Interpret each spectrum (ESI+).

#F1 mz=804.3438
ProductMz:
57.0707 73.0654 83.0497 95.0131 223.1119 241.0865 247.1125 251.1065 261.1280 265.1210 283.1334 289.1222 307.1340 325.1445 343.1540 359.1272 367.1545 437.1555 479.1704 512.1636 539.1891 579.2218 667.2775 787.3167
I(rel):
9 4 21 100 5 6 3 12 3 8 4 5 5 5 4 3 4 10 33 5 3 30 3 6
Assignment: By mass alone: 95.0131 C5H3O2+, 83.0497 C5H7O+, 57.0707 C4H9+. RT 241 s.

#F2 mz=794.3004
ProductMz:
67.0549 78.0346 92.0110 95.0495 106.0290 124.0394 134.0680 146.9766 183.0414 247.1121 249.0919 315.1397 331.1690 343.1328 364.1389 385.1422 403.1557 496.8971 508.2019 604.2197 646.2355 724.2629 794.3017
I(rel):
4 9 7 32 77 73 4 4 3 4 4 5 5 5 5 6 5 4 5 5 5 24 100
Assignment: By mass alone: 95.0495 C6H7O+, 78.0346 C5H4N+. RT 241 s.

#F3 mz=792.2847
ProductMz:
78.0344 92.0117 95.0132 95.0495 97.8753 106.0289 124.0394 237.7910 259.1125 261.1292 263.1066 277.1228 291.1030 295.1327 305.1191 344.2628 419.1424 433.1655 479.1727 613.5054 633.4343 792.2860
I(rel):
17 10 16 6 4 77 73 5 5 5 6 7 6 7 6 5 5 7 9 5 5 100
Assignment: By mass alone: 95.0495 C6H7O+, 95.0132 C5H3O2+, 78.0344 C5H4N+. RT 247 s.

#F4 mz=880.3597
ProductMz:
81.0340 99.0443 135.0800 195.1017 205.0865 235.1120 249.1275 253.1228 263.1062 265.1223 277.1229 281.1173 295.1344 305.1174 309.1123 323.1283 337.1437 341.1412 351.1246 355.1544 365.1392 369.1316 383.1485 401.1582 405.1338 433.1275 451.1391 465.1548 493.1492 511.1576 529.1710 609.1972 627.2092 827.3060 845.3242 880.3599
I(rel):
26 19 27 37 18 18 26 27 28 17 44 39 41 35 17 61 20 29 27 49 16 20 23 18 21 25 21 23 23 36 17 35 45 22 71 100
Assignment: Precursor loses H2O + NH3 to 845.3242. By mass alone: 99.0443 C5H7O2+, 81.0340 C5H5O+. RT 241 s.

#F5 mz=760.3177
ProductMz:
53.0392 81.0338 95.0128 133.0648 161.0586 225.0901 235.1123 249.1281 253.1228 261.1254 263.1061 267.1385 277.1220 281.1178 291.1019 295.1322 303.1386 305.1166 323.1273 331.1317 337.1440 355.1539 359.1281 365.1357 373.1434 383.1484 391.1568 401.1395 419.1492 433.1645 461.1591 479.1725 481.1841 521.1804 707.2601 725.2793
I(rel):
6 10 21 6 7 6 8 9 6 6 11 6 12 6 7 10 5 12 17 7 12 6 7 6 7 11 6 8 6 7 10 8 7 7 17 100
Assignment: Precursor loses H2O + NH3 to 725.2793. By mass alone: 95.0128 C5H3O2+, 81.0338 C5H5O+, 53.0392 C4H5+. RT 242 s.

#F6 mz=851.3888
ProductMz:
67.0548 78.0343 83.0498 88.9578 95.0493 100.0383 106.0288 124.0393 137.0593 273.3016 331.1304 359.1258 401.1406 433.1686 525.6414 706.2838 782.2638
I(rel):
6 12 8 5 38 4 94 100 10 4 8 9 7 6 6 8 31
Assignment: By mass alone: 83.0498 C5H7O+, 78.0343 C5H4N+, 67.0548 C5H7+. RT 245 s.

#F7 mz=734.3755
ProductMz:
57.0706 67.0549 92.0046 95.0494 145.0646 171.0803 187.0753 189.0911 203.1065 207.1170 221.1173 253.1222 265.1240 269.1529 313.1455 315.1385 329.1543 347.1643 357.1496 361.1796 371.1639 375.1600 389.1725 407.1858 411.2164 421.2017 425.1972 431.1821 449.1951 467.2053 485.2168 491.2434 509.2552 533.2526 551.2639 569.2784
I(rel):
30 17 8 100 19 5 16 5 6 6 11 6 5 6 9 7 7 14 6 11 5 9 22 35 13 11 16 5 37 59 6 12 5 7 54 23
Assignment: Fragments: 467.2053 C27H31O7+, 407.1858 C25H27O5+, 95.0494 C6H7O+, 57.0706 C4H9+. Ion formula probably C38H56NO13+. Estimated probability 0.83. RT 249 s.

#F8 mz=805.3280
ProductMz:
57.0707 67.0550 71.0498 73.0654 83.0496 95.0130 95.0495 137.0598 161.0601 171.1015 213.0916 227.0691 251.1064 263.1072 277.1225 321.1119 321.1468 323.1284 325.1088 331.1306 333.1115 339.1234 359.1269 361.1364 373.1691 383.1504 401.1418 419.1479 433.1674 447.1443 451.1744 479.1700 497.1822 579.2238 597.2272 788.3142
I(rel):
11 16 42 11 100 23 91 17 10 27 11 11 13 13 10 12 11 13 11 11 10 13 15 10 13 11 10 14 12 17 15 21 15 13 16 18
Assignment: By mass alone: 95.0495 C6H7O+, 83.0496 C5H7O+, 71.0498 C4H7O+. RT 246 s.

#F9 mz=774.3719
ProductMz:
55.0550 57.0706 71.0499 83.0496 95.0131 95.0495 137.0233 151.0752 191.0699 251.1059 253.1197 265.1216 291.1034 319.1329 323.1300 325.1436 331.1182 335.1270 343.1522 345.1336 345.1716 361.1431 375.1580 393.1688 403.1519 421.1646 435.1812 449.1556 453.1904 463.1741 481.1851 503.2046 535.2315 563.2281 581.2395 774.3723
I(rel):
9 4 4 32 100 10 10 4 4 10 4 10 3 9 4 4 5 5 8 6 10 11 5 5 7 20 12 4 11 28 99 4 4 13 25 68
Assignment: Peaks explained: 481.1851 C27H29O8+, 95.0131 C5H3O2+. Ion formula probably C40H56NO14+. Estimated probability 0.61. RT 240 s.

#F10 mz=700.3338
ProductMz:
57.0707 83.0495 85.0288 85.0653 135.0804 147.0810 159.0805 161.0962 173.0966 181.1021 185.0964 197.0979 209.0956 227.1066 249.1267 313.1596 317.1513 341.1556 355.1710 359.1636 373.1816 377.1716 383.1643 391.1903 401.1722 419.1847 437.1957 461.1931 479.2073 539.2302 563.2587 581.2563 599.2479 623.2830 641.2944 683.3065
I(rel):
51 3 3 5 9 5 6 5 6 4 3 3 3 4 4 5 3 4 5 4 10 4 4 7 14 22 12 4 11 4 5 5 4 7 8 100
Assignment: Precursor loses NH3 to 683.3065. By mass alone: 85.0653 C5H9O+, 57.0707 C4H9+. Ranked ion formulas (unconfirmed): C37H50NO12+ (score 0.50, explains 97%); C38H54NO7S2+ (score 0.10, explains 100%). RT 239 s.

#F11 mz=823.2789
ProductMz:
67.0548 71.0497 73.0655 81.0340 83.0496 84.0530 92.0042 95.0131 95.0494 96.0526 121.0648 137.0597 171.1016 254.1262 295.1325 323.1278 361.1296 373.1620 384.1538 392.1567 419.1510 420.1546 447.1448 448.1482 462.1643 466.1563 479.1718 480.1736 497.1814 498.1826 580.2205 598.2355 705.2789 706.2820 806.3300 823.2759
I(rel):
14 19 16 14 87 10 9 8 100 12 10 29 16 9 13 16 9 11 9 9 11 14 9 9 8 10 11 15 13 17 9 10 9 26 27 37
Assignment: By mass alone: 95.0494 C6H7O+, 83.0496 C5H7O+, 71.0497 C4H7O+. RT 243 s.

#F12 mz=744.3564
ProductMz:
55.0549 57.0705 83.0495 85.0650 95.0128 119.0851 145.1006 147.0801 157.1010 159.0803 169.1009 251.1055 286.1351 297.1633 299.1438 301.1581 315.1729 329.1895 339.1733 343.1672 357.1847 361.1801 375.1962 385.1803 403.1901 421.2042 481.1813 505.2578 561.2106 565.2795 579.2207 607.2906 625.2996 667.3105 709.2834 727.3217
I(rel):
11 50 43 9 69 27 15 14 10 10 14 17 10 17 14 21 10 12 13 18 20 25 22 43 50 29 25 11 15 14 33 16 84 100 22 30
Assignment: By mass alone: 95.0128 C5H3O2+, 83.0495 C5H7O+, 57.0705 C4H9+. RT 252 s.

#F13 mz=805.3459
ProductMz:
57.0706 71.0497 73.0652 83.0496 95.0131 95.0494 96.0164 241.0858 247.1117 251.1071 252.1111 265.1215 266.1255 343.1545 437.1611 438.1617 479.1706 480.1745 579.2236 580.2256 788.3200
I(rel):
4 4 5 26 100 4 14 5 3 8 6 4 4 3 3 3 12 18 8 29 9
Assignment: By mass alone: 95.0131 C5H3O2+, 83.0496 C5H7O+. RT 241 s.

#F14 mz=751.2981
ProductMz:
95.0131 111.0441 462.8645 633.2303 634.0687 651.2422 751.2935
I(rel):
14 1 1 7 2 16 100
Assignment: Ion C38H48NaO14+, likely [M+Na]+ of C38H48O14; structure open. Another ion of the same compound would help confirm this. Estimated probability 0.81. RT 239 s.

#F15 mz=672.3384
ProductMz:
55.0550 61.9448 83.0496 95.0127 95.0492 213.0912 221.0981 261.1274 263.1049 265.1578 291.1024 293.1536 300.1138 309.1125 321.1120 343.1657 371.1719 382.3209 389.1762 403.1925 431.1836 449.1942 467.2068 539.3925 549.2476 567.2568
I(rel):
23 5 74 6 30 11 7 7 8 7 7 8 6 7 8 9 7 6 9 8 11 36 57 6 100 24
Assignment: Composition C36H50NO11+; not identified further. Another ion of the same compound would help confirm this. Estimated probability 0.90. RT 251 s.

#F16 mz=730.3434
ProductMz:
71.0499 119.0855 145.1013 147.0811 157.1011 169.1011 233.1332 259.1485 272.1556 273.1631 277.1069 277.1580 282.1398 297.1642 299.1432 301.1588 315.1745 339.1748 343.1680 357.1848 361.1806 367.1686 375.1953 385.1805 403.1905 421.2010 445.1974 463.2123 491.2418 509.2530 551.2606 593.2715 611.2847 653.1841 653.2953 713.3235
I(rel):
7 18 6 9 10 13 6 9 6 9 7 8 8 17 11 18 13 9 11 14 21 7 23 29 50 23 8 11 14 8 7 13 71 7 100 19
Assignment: Peaks explained: 653.2953 C36H45O11+, 611.2847 C34H43O10+, 421.2010 C26H29O5+, 403.1905 C26H27O4+, 385.1805 C26H25O3+, 375.1953 C25H27O3+. Ion formula probably C38H52NO13+. Estimated probability 0.59. RT 238 s.

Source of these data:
Mass spectrometer: LTQ Orbitrap
Preparation in this study: Pure compounds analysed by LC-MS/MS on an LTQ Orbitrap in positive ion mode.
This injection: run type: standard; material: pure plant-isolated natural compound; method: LTQ Orbitrap, positive mode
Study: MSMS-Chooser-[PF078-Stds-01]
